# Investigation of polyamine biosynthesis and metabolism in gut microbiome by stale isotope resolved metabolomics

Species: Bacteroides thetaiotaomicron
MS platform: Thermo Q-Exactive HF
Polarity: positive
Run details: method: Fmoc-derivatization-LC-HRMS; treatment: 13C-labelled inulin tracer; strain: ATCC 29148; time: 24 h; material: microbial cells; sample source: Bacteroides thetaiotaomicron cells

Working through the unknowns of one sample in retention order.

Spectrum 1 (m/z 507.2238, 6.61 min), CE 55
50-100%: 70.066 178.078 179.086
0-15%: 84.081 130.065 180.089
Low-mass fragments fit 130.065 C9H8N+, 84.081 C5H10N+, 70.066 C4H8N+. Commonly read as 70.066 (proline immonium), though other structures fit. Tentative formulas, best first: C27H31N4O6+ 0.31. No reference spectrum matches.

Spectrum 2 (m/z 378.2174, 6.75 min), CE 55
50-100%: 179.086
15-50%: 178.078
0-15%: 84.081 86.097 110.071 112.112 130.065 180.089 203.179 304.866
Tentative formulas, best first: C23H28N3O2+ 0.81. If right, neutral C23H27N3O2, [M+H]+. Under C23H28N3O2+: peaks explained: 179.086 C14H11+, 112.112 C7H14N+, 84.081 C5H10N+. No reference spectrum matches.

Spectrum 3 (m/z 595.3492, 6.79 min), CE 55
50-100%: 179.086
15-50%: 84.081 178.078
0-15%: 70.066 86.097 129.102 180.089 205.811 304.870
Tentative composition C33H47N4O6+.
Chance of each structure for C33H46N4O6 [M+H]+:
- CC(C)CC(NC(=O)OCC1c2ccccc2-c2ccccc21)C(=O)NC(CC(C)C)C(=O)NC(CCCCN)C(=O)O, p=34%
- none of these, p=66%
Peak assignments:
- m/z 179.086 C14H11+
- m/z 178.078 C14H10+•
- m/z 129.102 C6H13N2O+
- m/z 86.097 C5H12N+
- m/z 84.081 C5H10N+
- m/z 70.066 C4H8N+

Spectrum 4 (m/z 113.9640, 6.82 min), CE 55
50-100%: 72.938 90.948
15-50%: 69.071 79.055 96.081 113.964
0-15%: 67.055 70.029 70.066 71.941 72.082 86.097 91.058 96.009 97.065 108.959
Likely iron adduct ion: FeC2H4NO+. The spectrum may be mixed.

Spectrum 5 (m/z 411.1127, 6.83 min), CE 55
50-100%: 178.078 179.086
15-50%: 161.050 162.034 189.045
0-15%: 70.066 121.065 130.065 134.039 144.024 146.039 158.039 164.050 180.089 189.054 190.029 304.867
Low-mass fragments fit 70.066 C4H8N+. Tentative formulas, best first: C20H19N4O4S+ 0.12. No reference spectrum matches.

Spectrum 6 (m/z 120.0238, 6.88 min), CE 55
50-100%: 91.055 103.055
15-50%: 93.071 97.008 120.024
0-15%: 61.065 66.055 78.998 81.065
No formula scored well. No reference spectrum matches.

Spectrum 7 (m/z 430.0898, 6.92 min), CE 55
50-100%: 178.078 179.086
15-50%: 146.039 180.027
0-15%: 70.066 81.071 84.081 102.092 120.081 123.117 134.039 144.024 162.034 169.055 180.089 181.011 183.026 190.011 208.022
Low-mass fragments fit 84.081 C5H10N+, 81.071 C6H9+. No formula scored well. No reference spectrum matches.

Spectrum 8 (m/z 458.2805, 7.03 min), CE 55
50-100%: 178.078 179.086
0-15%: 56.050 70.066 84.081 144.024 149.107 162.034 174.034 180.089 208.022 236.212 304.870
Low-mass fragments fit 149.107 C9H13N2+, 84.081 C5H10N+. No formula scored well. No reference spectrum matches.
